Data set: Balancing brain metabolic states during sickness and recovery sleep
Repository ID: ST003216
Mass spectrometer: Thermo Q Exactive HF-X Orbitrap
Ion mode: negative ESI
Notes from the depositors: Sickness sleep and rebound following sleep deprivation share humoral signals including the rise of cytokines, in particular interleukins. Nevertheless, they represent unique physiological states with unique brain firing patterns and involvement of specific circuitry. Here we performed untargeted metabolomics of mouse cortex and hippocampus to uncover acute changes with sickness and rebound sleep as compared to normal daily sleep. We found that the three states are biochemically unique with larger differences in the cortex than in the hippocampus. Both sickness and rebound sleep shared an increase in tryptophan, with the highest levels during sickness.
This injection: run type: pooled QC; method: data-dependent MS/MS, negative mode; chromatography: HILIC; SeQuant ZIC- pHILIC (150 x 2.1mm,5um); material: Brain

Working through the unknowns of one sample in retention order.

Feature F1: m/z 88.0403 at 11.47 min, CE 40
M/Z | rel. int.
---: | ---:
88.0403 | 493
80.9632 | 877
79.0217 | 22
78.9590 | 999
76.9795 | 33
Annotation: Best ion formula, uncertain: C3H6NO2-. This scan alone may not settle the call. Much of the strong signal is not assigned to this ion. The spectrum may be mixed.

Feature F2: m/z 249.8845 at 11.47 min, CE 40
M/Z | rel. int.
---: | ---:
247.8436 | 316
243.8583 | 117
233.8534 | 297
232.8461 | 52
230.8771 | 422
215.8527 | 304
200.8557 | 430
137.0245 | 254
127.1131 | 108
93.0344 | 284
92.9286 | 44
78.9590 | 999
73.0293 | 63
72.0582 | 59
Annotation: Likely inorganic or metal-containing ion.

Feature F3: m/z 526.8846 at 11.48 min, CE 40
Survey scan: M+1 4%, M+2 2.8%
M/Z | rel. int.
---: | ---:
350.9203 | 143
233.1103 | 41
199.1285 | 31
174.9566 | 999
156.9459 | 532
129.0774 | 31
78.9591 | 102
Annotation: Likely inorganic or metal-containing ion.
